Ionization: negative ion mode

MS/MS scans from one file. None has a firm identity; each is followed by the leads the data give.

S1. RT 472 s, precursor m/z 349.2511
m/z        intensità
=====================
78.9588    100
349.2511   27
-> C18H38O4P-; most likely C18H39O4P as [M-H]-. No structure assigned. Likely class: Organic phosphoric acids and derivatives. (p = 0.81).
Chance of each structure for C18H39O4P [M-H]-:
  octadecyl dihydrogen phosphate, CCCCCCCCCCCCCCCCCCOP(=O)(O)O: 22%
  none of these: 78%
Fragment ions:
  m/z 78.9588 O3P-
  m/z 349.2511 precursor

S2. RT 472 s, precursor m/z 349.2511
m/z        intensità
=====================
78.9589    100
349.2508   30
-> C18H38O4P-; most likely C18H39O4P as [M-H]-. No structure assigned. A better scan would help confirm this. (p = 0.75).
Chance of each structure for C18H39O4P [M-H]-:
  octadecyl dihydrogen phosphate, CCCCCCCCCCCCCCCCCCOP(=O)(O)O: 16%
  none of these: 84%
Fragment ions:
  m/z 78.9589 O3P-
  m/z 349.2508 precursor

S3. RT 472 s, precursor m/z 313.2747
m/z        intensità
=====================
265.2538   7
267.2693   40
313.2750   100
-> Ion formula C19H37O3-; adduct and structure open. Likely class: Fatty Acyls. (p = 1.00).
Fragment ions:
  m/z 265.2538 C18H33O- (CH4O2 lost)
  m/z 267.2693 C18H35O- (CH2O2 lost)
  m/z 313.2750 precursor

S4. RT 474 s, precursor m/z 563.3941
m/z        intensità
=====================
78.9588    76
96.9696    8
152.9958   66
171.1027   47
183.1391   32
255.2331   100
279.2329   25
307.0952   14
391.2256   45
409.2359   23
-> Tentative composition C33H55O7-. A better scan would help confirm this.

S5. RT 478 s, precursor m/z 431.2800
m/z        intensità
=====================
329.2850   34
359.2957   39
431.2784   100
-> Tentative composition C26H39O5-. (p = 0.67).
Fragment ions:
  m/z 329.2850 C23H37O- (C3H2O4 lost)
  m/z 359.2957 C24H39O2- (C2O3 lost)
  m/z 431.2784 precursor

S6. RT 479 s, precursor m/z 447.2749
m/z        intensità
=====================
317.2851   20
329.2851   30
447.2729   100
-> C26H39O6-; most likely C26H40O6 as [M-H]-. No structure assigned. A better scan would help confirm this. (p = 0.83).
Chance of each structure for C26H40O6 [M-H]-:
  CC1=C(CCCCCCCCCCCCCCCCC2=C(C)C(O)OC2=O)C(=O)OC1=O (in silico): 5%
  CC(CCC(=O)O)C1CCC2C3CCC4CC(OC=O)CCC4(C)C3CC(OC=O)C12C: 4%
  CC(CCC(=O)O)C1CCC2C3C(OC=O)CC4CC(OC=O)CCC4(C)C3CCC12C: 3%
  CC1(CCO)CCCC2(C)C1CCC1(C)C3CC(C4=CC(=O)OC4O)OC(O)C3CCC12 (in silico): 3%
  none of these: 85%
Fragment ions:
  m/z 317.2851 C22H37O- (C4H2O5 lost)
  m/z 329.2851 C23H37O- (C3H2O5 lost)
  m/z 447.2729 precursor

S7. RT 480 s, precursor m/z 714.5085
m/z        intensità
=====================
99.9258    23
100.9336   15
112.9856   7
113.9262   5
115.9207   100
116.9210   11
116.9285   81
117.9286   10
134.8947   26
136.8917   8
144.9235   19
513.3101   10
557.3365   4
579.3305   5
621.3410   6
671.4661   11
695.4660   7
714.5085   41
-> Ion formula C39H73NO8P-; adduct and structure open. A better scan would help confirm this. Much of the strong signal is not assigned to this ion.

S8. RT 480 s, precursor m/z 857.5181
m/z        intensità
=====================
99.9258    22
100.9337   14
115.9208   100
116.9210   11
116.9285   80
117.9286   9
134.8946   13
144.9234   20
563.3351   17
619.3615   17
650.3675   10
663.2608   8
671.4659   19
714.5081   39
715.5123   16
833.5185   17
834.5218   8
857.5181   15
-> Ion formula C45H78O13P-; adduct and structure open. A better scan would help confirm this. Much of the strong signal is not assigned to this ion.
